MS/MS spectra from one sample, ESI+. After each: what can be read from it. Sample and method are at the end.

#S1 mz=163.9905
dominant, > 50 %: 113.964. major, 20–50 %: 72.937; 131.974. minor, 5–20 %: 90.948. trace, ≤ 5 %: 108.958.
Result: Likely inorganic or metal-containing ion. (p = 0.80). RT = 618 s

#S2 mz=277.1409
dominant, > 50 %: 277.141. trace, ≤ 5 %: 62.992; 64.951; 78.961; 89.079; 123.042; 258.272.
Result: Composition C14H22NaO4+; not identified further. This ion alone may not settle the call. RT = 619 s

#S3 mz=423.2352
dominant, > 50 %: 423.237 [C21H36NaO7+ (precursor)]. minor, 5–20 %: 123.042 [C5H8NaO2+]; 195.099 [C9H16NaO3+]; 251.125 [C12H20NaO4+]; 274.226. trace, ≤ 5 %: 87.072; 132.069.
Result: Ion formula probably C21H36NaO7+. (p = 0.74). RT = 623 s

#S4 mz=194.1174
dominant, > 50 %: 135.044 [C8H7O2+ loss of C3H9N]; 194.118 [C11H16NO2+ (precursor)]. minor, 5–20 %: 58.066 [C3H8N+]; 111.968. trace, ≤ 5 %: 95.085; 107.049 [C7H7O+ loss of C4H9NO]; 112.967; 129.979; 137.096 [C9H13O+ loss of C2H3NO].
Result: Tentatively (4-carboxyphenyl)methyl-trimethylazanium, C[N+](C)(C)Cc1ccc(C(=O)O)cc1 (C11H16NO2, [M]+). (p = 0.57). RT = 622 s.
Structure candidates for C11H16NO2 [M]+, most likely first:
  0.57 (4-carboxyphenyl)methyl-trimethylazanium, C[N+](C)(C)Cc1ccc(C(=O)O)cc1
  0.06 (3-carboxyphenyl)methyl-trimethylazanium, C[N+](C)(C)Cc1cccc(C(=O)O)c1
  0.37 other

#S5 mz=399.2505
dominant, > 50 %: 57.070 [C4H9+]; 101.096 [C6H13O+]; 199.073 [C6H16O5P+]. major, 20–50 %: 55.055 [C4H7+]; 83.086 [C6H11+]; 296.295; 299.161 [C12H28O6P+]. minor, 5–20 %: 53.081; 59.050 [C3H7O+]; 76.913; 93.902; 98.984 [H4O4P+]; 123.041; 143.010 [C2H8O5P+]; 309.366.
Result: Tentatively Tri(butoxyethyl)phosphate, CCCCOCCOP(=O)(OCCOCCCC)OCCOCCCC (C18H39O7P, [M+H]+). Likely class: Organic phosphoric acids and derivatives. (p = 0.61). RT = 635 s.
Structure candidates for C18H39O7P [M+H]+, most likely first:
  0.61 Tri(butoxyethyl)phosphate, CCCCOCCOP(=O)(OCCOCCCC)OCCOCCCC
  0.39 other

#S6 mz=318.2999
dominant, > 50 %: 318.300 [C18H40NO3+ (precursor)]. major, 20–50 %: 270.278 [C17H36NO+ loss of CH4O2]. minor, 5–20 %: 56.050 [C3H6N+]; 74.060 [C3H8NO+]; 88.076 [C4H10NO+]; 118.086 [C5H12NO2+]; 122.081 [C4H12NO3+]; 271.282.
Result: Tentatively N,N-bis(2-hydroxyethyl)tetradecan-1-amine oxide, CCCCCCCCCCCCCC[N+]([O-])(CCO)CCO or a related isomer (C18H39NO3, [M+H]+). Likely class: Organonitrogen compounds. (p = 0.68). RT = 628 s.
Structure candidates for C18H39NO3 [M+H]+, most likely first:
  0.68 N,N-bis(2-hydroxyethyl)tetradecan-1-amine oxide, CCCCCCCCCCCCCC[N+]([O-])(CCO)CCO
  0.32 other

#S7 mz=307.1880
dominant, > 50 %: 307.189 [C16H28NaO4+ (precursor)]. major, 20–50 %: 249.182 [C14H26NaO2+ loss of C2H2O2]. minor, 5–20 %: 90.977; 229.262; 249.110 [C12H18NaO4+ loss of C4H10]. trace, ≤ 5 %: 100.904.
Result: Ion formula probably C16H28NaO4+. (p = 0.89). RT = 626 s

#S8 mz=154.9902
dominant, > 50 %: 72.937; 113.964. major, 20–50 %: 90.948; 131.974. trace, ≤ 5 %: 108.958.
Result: Likely inorganic or metal-containing ion. (p = 0.80). RT = 622 s

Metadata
Instrument: Q Exactive
Study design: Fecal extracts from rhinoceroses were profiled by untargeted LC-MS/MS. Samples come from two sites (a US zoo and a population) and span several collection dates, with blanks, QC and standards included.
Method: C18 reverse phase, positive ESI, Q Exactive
Run type: blank
Title: SD Zoo - Rhino fecal samples 2019
Keywords: Rhino, fecal
Repository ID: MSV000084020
